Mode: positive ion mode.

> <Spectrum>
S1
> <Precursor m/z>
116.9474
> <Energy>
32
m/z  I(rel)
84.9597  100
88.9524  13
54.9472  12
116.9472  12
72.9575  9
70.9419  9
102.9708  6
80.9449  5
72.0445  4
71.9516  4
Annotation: Reads as inorganic or metal-containing ion. The spectrum may be mixed. Retention time: 0.4 min.

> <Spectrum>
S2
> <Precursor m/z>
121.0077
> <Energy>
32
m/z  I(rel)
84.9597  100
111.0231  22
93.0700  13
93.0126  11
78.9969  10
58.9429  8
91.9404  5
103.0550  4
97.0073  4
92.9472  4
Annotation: Likely calcium adduct ion: CaC4H5N2+. This scan alone may not settle the call. The spectrum may be mixed. Retention time: 0.4 min.

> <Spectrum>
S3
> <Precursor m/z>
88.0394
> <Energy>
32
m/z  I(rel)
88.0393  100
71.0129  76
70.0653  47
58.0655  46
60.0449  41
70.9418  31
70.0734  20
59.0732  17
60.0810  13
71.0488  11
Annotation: Ion C3H6NO2+, likely [M+H]+ of C3H5NO2; structure open. The spectrum may be mixed. Retention time: 0.4 min.

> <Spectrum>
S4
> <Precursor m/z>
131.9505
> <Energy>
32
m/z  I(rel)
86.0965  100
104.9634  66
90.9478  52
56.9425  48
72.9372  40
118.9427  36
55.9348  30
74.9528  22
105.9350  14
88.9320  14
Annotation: Reads as inorganic or metal-containing ion. The spectrum may be mixed. Retention time: 0.4 min.

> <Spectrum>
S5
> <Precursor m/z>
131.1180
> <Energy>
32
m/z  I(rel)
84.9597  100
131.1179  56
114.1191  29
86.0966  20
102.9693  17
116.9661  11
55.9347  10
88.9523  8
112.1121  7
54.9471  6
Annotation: Reads as inorganic or metal-containing ion. This scan alone may not settle the call. The spectrum may be mixed. Retention time: 0.4 min.

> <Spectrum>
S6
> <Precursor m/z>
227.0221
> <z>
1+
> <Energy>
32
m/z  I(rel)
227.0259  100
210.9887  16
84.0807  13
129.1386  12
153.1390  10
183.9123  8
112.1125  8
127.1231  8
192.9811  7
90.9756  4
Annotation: Reads as inorganic or metal-containing ion. This scan alone may not settle the call. Retention time: 0.4 min.

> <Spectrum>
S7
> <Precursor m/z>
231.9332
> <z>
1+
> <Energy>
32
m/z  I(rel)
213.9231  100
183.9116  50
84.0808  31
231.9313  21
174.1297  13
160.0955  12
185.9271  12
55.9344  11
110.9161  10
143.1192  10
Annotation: Reads as inorganic or metal-containing ion. This scan alone may not settle the call. Retention time: 0.4 min.

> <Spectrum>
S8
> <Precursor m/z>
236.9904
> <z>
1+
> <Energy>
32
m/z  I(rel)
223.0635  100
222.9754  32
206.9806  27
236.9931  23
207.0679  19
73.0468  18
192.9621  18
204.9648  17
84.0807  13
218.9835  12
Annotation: Reads as siloxane background ion. Retention time: 0.4 min.

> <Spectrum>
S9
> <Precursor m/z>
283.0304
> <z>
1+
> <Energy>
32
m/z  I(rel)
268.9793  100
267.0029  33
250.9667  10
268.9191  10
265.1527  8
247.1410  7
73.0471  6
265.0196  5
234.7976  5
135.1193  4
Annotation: Reads as inorganic or metal-containing ion. Retention time: 0.4 min.

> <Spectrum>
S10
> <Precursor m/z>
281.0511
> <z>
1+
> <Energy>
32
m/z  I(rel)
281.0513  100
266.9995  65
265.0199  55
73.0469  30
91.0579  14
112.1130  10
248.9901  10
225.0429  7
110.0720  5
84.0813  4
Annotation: Reads as siloxane background ion. Retention time: 0.4 min.

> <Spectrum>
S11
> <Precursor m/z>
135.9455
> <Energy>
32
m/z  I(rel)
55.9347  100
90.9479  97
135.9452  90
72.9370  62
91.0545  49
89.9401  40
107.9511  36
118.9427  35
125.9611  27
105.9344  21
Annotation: Reads as inorganic or metal-containing ion. Retention time: 0.5 min.

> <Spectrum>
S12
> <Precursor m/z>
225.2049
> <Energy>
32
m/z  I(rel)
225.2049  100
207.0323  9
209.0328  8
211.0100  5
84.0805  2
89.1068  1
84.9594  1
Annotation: Ion formula C10H26N4Na+; adduct and structure open. Another ion of the same compound would help confirm this. Retention time: 0.5 min.

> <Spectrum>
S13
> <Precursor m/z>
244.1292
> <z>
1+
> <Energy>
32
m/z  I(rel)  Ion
129.1024  100  C6H13N2O+
226.1195  35  C10H16N3O3+
244.1275  28  C10H18N3O4+ (precursor)
84.0808  28  C5H10N+
209.0923  25  C10H13N2O3+
199.9257  23
200.9230  21
110.0716  20  C5H8N3+
111.0752  20
217.9364  11
Annotation: [M+H-H2O]+ of C10H19N3O5; a weak lead is Alpha-Aspartyl-lysine, NCCCCC(NC(=O)C(N)CC(=O)O)C(=O)O or something close to it. Retention time: 0.5 min.
Structure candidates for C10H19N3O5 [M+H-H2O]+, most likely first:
  Alpha-Aspartyl-lysine, NCCCCC(NC(=O)C(N)CC(=O)O)C(=O)O 52%
  something else 48%

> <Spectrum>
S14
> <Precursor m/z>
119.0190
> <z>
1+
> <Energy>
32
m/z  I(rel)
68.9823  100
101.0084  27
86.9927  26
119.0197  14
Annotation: Likely magnesium adduct ion: MgC2H7O4+. Retention time: 0.5 min.

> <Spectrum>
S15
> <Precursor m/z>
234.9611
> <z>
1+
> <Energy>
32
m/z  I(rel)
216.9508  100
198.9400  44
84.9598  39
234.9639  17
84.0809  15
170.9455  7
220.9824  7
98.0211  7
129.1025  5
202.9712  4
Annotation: Reads as inorganic or metal-containing ion. Retention time: 0.5 min.

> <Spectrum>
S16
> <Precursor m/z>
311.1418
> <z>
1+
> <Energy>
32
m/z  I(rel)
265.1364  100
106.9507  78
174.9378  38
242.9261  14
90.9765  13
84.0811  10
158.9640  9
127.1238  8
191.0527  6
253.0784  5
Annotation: Precursor loses CH2O2 to 265.1364. Fragments with one fitting formula: 84.0811 C5H10N+. No confident formula. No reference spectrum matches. Retention time: 0.5 min.

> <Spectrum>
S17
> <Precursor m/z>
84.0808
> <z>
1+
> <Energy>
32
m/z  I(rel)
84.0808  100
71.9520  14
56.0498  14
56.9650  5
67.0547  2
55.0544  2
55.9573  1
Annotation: Ion formula C5H10N+; adduct and structure open. This scan alone may not settle the call. Retention time: 0.5 min.

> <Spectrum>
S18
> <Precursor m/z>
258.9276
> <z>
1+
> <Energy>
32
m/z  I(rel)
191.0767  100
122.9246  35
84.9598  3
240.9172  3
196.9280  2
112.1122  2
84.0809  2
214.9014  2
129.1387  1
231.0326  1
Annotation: Ion formula probably C4H9Cl3O4P+. What was isolated is the M+2 isotope of that ion. The spectrum may be mixed. Retention time: 0.5 min.

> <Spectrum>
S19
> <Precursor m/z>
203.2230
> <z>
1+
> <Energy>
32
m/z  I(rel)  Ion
129.1388  100  C7H17N2+
112.1122  72
203.2232  22  C10H27N4+ (precursor)
84.0805  8  C5H10N+
58.0651  4
72.0808  2
Annotation: Ion C10H27N4+, likely [M+H]+ of C10H26N4; structure open. Retention time: 0.6 min.
Structure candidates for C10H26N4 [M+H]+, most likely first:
  Spermine, NCCCNCCCCNCCCN 30%
  something else 70%

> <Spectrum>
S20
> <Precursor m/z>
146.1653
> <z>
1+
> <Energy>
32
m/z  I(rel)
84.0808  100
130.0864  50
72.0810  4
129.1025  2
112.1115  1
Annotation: Ion formula C7H20N3+; adduct and structure open. Another ion of the same compound would help confirm this. Some main peaks are unassigned, so the spectrum may be mixed. Retention time: 0.6 min.

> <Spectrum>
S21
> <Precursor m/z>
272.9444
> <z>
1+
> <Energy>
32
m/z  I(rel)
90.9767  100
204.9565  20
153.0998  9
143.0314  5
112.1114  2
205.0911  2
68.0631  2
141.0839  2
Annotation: Reads as inorganic or metal-containing ion. This scan alone may not settle the call. Retention time: 0.6 min.

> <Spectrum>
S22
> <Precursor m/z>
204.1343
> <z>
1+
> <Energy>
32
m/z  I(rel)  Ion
84.0809  100  C5H10N+
130.1422  36
204.1340  33  C8H18N3O3+ (precursor)
187.1081  32  C8H15N2O3+
113.1155  27
129.1029  21  C6H13N2O+
129.1385  20  C7H17N2+
112.1120  16  C7H14N+
101.1074  3
90.9764  3
Annotation: [M+H]+ of C8H17N3O3; a weak lead is lysylglycine, NCCCCC(N)C(=O)NCC(=O)O or something close to it. Likely class: Carboxylic acids and derivatives. Retention time: 0.6 min.
Structure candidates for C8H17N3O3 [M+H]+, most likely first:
  lysylglycine, NCCCCC(N)C(=O)NCC(=O)O 64%
  something else 36%

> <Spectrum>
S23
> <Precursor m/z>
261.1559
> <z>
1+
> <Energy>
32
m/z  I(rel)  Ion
261.1555  100  C10H21N4O4+ (precursor)
129.1023  95  C6H13N2O+
124.9227  83
84.0808  48  C5H10N+
209.0922  35
226.1185  26  C10H16N3O3+
147.1129  25  C6H15N2O2+
244.1291  25  C10H18N3O4+
130.0862  18  C6H12NO2+
184.1088  12  C8H14N3O2+
Annotation: [M+H]+ of C10H20N4O4; a weak lead is Asparaginyl-Lysine, NCCCCC(NC(=O)C(N)CC(N)=O)C(=O)O or something close to it. Retention time: 0.6 min.
Structure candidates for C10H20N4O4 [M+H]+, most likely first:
  Asparaginyl-Lysine, NCCCCC(NC(=O)C(N)CC(N)=O)C(=O)O 60%
  something else 40%

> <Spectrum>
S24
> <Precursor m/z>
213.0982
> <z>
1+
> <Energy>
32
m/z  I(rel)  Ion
110.0715  100  C5H8N3+
213.0988  29  C8H13N4O3+ (precursor)
195.0880  8  C8H11N4O2+
138.0664  5  C6H8N3O+
156.0770  4  C6H10N3O2+
129.1387  4
112.1121  3
167.0930  3
85.0761  2
83.0604  1
Annotation: [M+H]+ of C8H12N4O3; a weak lead is Histidylglycine, NC(Cc1c[nH]cn1)C(=O)NCC(=O)O or something close to it. Likely class: Carboxylic acids and derivatives. Retention time: 0.6 min.
Structure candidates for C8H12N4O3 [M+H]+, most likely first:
  Histidylglycine, NC(Cc1c[nH]cn1)C(=O)NCC(=O)O 67%
  something else 33%

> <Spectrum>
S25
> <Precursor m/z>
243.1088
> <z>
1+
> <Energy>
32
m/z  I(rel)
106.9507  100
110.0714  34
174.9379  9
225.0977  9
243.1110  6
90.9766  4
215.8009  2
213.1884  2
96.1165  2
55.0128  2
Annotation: Ion formula C9H15N4O4+; adduct and structure open. Some main peaks are unassigned, so the spectrum may be mixed. The spectrum may be mixed. Retention time: 0.6 min.

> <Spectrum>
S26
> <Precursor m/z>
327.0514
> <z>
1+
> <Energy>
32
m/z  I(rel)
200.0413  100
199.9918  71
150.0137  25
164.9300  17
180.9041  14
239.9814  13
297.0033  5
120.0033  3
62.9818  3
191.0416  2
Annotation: Reads as inorganic or metal-containing ion. This scan alone may not settle the call. Retention time: 0.6 min.

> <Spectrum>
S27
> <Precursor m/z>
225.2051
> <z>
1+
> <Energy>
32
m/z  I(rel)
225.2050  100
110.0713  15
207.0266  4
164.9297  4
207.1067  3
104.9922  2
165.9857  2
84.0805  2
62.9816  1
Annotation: Ion formula C10H26N4Na+; adduct and structure open. Another ion of the same compound would help confirm this. Retention time: 0.6 min.

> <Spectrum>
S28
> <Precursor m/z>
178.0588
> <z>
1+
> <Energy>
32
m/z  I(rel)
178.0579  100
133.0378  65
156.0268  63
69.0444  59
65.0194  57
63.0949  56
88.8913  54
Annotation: [M+Na]+ of C6H9N3O2; best candidate, uncertain: histidine, NC(Cc1c[nH]cn1)C(=O)O. Some main peaks are unassigned, so the spectrum may be mixed. Retention time: 0.6 min.

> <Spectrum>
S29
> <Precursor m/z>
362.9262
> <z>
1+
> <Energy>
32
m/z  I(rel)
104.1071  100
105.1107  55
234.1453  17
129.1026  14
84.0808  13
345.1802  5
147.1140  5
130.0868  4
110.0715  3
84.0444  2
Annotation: Likely salt cluster ion: C5H5O10Na6+. This scan alone may not settle the call. Retention time: 0.6 min.

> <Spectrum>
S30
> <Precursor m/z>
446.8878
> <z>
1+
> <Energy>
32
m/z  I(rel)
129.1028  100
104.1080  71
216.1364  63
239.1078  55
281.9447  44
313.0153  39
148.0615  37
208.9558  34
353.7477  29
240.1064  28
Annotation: Reads as inorganic or metal-containing ion. This scan alone may not settle the call. Retention time: 0.6 min.

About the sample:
MS platform: Thermo Q Exactive HF-X Orbitrap
Run details: run type: pooled QC; chromatography: Reversed phase; Acquity UPLC HSS T3 C18 (100 x 2.1mm, 1.8um); material: Seminal plasma
Project: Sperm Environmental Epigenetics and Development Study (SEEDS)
